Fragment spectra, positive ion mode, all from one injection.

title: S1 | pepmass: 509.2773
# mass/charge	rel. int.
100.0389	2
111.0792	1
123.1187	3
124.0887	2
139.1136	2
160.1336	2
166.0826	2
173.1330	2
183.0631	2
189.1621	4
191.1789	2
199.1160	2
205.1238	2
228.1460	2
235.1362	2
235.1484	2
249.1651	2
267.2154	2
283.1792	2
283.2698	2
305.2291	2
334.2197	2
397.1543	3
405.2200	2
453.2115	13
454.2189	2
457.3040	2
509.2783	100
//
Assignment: Tentative composition C29H43NaO4P+. Another ion of the same compound would help confirm this. It comes off at 6.8 min.

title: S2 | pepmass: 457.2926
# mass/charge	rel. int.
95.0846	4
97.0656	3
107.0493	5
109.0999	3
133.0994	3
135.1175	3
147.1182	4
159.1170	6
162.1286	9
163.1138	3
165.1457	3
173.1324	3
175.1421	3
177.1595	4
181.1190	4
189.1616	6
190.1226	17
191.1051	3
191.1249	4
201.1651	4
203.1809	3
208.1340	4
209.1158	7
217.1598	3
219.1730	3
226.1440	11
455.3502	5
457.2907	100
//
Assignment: Low-mass fragments fit 173.1324 C13H17+, 159.1170 C12H15+, 135.1175 C10H15+, 107.0493 C7H7O+, 95.0846 C7H11+. It comes off at 7.0 min.

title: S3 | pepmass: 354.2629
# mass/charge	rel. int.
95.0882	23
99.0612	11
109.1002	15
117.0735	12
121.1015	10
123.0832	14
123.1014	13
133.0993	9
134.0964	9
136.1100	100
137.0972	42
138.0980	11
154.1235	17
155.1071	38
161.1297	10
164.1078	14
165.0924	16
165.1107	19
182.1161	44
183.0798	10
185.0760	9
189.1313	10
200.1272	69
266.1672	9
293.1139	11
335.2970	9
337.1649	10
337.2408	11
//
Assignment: Tentative composition C20H36NO4+. This scan alone may not settle the call. It comes off at 6.9 min.

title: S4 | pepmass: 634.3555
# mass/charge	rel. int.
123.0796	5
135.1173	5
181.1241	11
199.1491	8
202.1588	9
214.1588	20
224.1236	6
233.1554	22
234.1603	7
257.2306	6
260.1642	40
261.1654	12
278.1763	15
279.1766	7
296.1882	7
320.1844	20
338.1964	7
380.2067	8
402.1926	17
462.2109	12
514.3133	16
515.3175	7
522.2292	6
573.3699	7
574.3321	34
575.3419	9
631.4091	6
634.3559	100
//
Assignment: Main product ions: 574.3321 C30H49NNaO8+, 462.2109 C22H33NNaO8+, 380.2067 C20H30NO6+, 260.1642 C16H22NO2+, 214.1588 C15H20N+, 202.1588 C14H20N+. Tentative composition C32H53NNaO10+. Confidence 0.56. It comes off at 7.0 min.

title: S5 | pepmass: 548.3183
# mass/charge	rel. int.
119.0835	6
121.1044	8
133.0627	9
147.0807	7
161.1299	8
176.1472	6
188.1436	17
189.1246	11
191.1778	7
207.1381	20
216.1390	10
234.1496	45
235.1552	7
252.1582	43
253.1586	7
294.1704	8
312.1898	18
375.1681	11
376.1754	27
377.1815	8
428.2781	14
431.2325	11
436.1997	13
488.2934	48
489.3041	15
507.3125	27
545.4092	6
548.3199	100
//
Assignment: Fragments: 252.1582 C14H22NO3+, 234.1496 C14H20NO2+. Ion C28H47NNaO8+, likely [M+Na]+ of C28H47NO8; structure open. Class: Carboxylic acids and derivatives. Confidence 0.92. It comes off at 6.9 min.

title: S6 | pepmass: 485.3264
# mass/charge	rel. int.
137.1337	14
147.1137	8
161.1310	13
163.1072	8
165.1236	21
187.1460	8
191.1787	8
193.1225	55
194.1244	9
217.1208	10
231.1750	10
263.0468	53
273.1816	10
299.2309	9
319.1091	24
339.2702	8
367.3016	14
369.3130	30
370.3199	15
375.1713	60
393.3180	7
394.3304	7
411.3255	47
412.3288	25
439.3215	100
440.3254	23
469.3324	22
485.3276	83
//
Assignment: Neutral losses: CH2O2 to 439.3215, C2H2O3 to 411.3255. The ion is C30H45O5+. This scan alone may not settle the call. It comes off at 6.9 min.

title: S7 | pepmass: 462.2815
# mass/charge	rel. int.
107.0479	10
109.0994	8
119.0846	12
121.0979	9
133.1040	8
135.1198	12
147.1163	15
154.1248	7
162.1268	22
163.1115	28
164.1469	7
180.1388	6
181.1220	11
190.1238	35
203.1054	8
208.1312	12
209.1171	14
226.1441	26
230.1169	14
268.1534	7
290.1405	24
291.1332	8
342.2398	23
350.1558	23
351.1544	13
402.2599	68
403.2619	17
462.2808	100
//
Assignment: Neutral losses: C2H4O2 to 402.2599. Tentative composition C24H41NNaO6+. This scan alone may not settle the call. Confidence 0.80. It comes off at 7.0 min.

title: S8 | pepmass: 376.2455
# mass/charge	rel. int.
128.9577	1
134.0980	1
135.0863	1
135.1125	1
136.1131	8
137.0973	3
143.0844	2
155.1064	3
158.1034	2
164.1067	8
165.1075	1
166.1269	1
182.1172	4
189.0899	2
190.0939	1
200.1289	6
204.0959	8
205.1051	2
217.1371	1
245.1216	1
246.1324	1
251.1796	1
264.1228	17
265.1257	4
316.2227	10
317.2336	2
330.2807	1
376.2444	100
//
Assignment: Tentative composition C20H35NNaO4+. This scan alone may not settle the call. It comes off at 6.9 min.

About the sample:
Source: Atta texana
MS platform: maXis
Method: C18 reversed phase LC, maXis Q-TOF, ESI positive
Extract: dichloromethane-methanol (2:1)
Material: fungus garden
Setting: fungus garden layer D
Data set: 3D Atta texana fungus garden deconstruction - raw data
